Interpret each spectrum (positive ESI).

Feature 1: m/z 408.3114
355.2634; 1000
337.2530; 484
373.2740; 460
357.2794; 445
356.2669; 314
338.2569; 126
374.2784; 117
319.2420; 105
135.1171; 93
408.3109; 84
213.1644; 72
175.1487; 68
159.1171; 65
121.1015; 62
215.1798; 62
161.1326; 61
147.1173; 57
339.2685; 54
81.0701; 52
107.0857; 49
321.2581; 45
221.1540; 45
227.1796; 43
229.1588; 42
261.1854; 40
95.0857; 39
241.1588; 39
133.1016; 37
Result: [M+NH4]+ of C24H38O4; a weak lead is 7alpha-hydroxy-3-oxo-5beta-cholan-24-oate, CC(CCC(=O)O)C1CCC2C3C(O)CC4CC(=O)CCC4(C)C3CCC12C or something close to it. Confidence 0.69. It comes off at 5.0 min.
Structure candidates for C24H38O4 [M+NH4]+, most likely first: 0.42 7alpha-hydroxy-3-oxo-5beta-cholan-24-oate, CC(CCC(=O)O)C1CCC2C3C(O)CC4CC(=O)CCC4(C)C3CCC12C; 0.24 12alpha-hydroxy-3-oxo-5beta-cholan-24-oate, CC(CCC(=O)O)C1CCC2C3CCC4CC(=O)CCC4(C)C3CC(O)C12C; 0.06 3beta-Hydroxy-11-oxo-5beta-cholan-24-oic Acid, CC(CCC(=O)O)C1CCC2C3CCC4CC(O)CCC4(C)C3C(=O)CC12C; 0.05 CC(CCC(=O)O)C1CCC2C3CC(=O)C4CC(O)CCC4(C)C3CCC12C; 0.23 other
Assigned peaks: 81.0701 C6H9+; 107.0857 C8H11+; 121.1015 C9H13+; 135.1171 C10H15+; 147.1173 C11H15+; 159.1171 C12H15+; 161.1326 C12H17+; 175.1487 C13H19+; 213.1644 C16H21+; 215.1798 C16H23+; 221.1540 C14H21O2+; 319.2420 C24H31+; 337.2530 C24H33O+; 355.2634 C24H35O2+; 373.2740 C24H37O3+; 408.3109 precursor

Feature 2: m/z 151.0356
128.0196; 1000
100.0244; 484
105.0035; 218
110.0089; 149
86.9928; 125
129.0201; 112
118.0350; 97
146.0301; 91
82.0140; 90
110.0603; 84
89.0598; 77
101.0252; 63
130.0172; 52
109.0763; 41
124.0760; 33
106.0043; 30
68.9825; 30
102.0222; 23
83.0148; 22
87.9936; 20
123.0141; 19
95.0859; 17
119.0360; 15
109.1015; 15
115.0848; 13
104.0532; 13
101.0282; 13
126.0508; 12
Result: Probably not a sample metabolite as such: magnesium adduct ion, MgC5H7N2O2+. Confidence 0.79. It comes off at 5.0 min.

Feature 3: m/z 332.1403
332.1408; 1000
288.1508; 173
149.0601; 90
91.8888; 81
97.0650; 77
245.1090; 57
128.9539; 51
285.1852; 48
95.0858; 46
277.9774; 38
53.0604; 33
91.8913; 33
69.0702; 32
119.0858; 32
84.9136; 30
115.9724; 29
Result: C17H19FN3O3+; most likely C17H18FN3O3 as [M+H]+. No structure assigned. Class: Quinolines and derivatives. Confidence 0.83. It comes off at 5.1 min.
Assigned peaks: 69.0702 C5H9+; 95.0858 C7H11+; 97.0650 C6H9O+; 119.0858 C9H11+; 149.0601 C9H9O2+; 245.1090 C14H14FN2O+; 288.1508 C16H19FN3O+; 332.1408 precursor

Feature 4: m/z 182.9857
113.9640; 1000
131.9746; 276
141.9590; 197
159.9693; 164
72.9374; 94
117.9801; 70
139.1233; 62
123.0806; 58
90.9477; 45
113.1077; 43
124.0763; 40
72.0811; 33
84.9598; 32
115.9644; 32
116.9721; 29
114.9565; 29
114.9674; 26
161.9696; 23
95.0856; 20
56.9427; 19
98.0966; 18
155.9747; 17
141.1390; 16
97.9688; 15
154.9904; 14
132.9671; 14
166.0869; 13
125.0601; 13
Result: Reads as inorganic or metal-containing ion. Confidence 0.80. It comes off at 5.2 min.

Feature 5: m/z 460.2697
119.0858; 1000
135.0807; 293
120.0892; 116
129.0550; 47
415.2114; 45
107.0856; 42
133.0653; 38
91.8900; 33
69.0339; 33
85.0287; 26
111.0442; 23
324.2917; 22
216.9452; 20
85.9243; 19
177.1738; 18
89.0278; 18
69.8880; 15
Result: Tentative composition C26H38NO6+. This scan alone may not settle the call. Confidence 0.70. It comes off at 5.0 min.
Assigned peaks: 107.0856 C8H11+; 119.0858 C9H11+; 129.0550 C6H9O3+; 135.0807 C9H11O+; 415.2114 C24H31O6+

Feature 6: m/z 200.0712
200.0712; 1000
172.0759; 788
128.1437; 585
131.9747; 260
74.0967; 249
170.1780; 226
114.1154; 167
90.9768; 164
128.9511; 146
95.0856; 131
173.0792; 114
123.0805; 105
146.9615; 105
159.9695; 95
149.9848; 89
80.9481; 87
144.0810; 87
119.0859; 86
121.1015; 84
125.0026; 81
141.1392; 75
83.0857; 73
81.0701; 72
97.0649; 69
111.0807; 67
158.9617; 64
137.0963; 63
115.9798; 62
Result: Tentative composition C12H10NO2+. The call may need more than this one scan. Some main peaks are unassigned, so the spectrum may be mixed. It comes off at 5.2 min.

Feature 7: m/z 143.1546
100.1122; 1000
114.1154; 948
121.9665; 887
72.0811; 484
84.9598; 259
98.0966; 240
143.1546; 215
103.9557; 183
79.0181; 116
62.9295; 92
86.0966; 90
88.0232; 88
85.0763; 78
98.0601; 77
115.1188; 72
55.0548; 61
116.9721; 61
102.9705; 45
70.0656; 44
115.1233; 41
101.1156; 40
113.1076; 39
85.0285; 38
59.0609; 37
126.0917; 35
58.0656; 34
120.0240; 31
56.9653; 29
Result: C8H19N2+; most likely C8H18N2 as [M+H]+. No structure assigned. Confidence 0.80. It comes off at 5.1 min.
Assigned peaks: 55.0548 C4H7+; 70.0656 C4H8N+; 72.0811 C4H10N+; 85.0763 C4H9N2+; 86.0966 C5H12N+; 98.0966 C6H12N+; 100.1122 C6H14N+; 115.1233 C6H15N2+; 143.1546 precursor

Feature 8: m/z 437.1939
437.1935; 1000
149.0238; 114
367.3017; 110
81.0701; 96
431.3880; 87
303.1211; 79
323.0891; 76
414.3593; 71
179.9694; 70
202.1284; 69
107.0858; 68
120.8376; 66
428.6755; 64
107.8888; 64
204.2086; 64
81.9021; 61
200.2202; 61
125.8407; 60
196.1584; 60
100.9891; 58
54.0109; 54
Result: C24H30NaO6+; most likely C24H30O6 as [M+Na]+. No structure assigned. It comes off at 5.0 min.

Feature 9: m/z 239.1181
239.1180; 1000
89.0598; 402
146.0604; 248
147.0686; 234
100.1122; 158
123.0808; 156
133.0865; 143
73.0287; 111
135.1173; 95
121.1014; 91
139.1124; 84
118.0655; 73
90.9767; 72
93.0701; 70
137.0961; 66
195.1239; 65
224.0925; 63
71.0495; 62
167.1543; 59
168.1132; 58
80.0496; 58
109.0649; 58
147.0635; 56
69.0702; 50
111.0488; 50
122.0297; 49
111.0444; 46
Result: Tentative composition C15H15N2O+. This scan alone may not settle the call. It comes off at 5.1 min.

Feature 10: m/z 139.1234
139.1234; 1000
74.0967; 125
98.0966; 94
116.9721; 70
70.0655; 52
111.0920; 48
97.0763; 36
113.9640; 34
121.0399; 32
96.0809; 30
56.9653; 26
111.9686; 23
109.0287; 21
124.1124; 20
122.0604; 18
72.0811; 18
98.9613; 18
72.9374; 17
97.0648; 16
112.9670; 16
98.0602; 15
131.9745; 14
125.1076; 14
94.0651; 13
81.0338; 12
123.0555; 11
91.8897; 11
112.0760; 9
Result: Tentative composition C8H15N2+. The call may need more than this one scan. Confidence 0.73. It comes off at 5.2 min.
Assigned peaks: 70.0655 C4H8N+; 72.0811 C4H10N+; 74.0967 C4H12N+; 94.0651 C6H8N+; 96.0809 C6H10N+; 97.0763 C5H9N2+; 98.0966 C6H12N+; 111.0920 C6H11N2+; 125.1076 C7H13N2+; 139.1234 precursor

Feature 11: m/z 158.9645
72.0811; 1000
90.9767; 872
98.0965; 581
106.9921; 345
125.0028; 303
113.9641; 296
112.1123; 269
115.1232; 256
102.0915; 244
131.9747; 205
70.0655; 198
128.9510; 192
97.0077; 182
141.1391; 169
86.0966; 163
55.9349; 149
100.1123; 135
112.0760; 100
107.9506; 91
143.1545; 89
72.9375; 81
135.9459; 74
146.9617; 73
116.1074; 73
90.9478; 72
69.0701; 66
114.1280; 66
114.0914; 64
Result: Reads as inorganic or metal-containing ion. This scan alone may not settle the call. Confidence 0.78. It comes off at 4.9 min.

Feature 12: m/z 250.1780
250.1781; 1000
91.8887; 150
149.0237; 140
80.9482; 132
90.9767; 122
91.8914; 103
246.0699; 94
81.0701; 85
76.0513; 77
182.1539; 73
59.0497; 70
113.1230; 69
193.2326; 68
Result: Ion formula C13H25NNaO2+; adduct and structure open. Another ion of the same compound would help confirm this. It comes off at 5.2 min.

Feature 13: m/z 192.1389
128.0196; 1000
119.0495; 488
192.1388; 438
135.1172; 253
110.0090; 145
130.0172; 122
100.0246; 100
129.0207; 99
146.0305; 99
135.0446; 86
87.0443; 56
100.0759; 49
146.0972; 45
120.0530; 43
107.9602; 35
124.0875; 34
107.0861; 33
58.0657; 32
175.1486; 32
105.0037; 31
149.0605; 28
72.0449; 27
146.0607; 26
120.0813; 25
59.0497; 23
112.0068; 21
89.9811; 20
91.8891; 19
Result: Tentative composition C12H18NO+. Some main peaks are unassigned, so the spectrum may be mixed. It comes off at 5.0 min.

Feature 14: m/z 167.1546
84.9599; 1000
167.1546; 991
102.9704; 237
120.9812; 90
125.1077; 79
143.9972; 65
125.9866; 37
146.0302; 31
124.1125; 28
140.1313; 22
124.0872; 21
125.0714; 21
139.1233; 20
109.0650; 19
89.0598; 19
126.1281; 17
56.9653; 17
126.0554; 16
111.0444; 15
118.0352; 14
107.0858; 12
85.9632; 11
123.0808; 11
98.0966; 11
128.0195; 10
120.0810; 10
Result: Tentative composition C10H19N2+. The call may need more than this one scan. Some main peaks are unassigned, so the spectrum may be mixed. It comes off at 5.2 min.

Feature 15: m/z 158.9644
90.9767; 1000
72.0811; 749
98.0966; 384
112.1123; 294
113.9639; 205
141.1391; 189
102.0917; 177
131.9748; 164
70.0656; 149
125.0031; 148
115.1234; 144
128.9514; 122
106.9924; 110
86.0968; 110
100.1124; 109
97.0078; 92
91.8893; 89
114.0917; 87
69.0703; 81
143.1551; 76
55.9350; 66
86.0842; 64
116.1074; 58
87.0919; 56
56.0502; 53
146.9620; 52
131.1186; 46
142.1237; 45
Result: No formula scored well. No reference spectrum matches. It comes off at 5.2 min.

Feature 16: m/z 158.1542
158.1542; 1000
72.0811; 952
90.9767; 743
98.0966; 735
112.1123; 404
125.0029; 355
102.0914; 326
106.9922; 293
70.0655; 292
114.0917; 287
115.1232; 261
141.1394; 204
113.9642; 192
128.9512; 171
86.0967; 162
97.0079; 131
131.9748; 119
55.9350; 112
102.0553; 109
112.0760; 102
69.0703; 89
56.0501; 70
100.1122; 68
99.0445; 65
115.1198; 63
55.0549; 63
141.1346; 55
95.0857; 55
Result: C9H20NO+; most likely C9H19NO as [M+H]+. No structure assigned. Confidence 0.85. It comes off at 5.1 min.
Structure candidates for C9H19NO [M+H]+, most likely first: 0.11 N-(2-methylpropyl)pentanamide, CCCCC(=O)NCC(C)C; 0.08 3-methyl-N-(2-methylpropyl)butanamide, CC(C)CNC(=O)CC(C)C; 0.04 N,N-dibutylformamide, CCCCN(C=O)CCCC; 0.77 other
Assigned peaks: 55.0549 C4H7+; 56.0501 C3H6N+; 69.0703 C5H9+; 70.0655 C4H8N+; 72.0811 C4H10N+; 86.0967 C5H12N+; 95.0857 C7H11+; 98.0966 C6H12N+; 100.1122 C6H14N+; 102.0914 C5H12NO+; 112.1123 C7H14N+; 114.0917 C6H12NO+; 158.1542 precursor

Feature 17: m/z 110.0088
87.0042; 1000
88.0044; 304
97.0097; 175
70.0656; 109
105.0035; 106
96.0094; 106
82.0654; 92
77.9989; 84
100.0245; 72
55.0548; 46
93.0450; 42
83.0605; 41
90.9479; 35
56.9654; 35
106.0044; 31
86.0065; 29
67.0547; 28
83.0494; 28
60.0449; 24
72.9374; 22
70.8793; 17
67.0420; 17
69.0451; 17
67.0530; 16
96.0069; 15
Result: Probably not a sample metabolite as such: magnesium adduct ion, MgC3H4NO2+. Confidence 0.94. It comes off at 5.1 min.

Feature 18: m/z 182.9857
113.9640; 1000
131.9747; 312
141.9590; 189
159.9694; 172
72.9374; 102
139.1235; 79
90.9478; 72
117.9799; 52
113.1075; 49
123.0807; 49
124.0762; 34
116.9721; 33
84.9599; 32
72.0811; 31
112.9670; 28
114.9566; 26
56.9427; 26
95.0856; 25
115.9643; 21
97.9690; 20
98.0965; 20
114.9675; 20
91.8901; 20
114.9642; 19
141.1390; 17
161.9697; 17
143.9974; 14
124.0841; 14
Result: Reads as inorganic or metal-containing ion. Confidence 0.80. It comes off at 5.0 min.

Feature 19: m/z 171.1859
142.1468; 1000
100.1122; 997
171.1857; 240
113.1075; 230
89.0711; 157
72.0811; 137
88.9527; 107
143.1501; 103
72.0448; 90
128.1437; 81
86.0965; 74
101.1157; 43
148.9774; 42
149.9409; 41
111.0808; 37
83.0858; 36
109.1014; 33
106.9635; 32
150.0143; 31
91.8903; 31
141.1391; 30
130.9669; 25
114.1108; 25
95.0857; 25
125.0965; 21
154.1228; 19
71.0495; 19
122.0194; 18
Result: C10H23N2+; most likely C10H22N2 as [M+H]+. No structure assigned. Confidence 0.88. It comes off at 4.9 min.
Structure candidates for C10H22N2 [M+H]+, most likely first: 0.17 N,N,N',N'-tetraethylethene-1,2-diamine, CCN(C=CN(CC)CC)CC; 0.83 other
Assigned peaks: 72.0811 C4H10N+; 86.0965 C5H12N+; 100.1122 C6H14N+; 113.1075 C6H13N2+; 128.1437 C8H18N+; 171.1857 precursor

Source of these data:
Organism or sample type: Homo sapiens
MS platform: Q Exactive
Preparation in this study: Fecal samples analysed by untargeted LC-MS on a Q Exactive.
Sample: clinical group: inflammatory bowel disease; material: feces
Dataset: IBD Stool Samples Metabolomics
Accession: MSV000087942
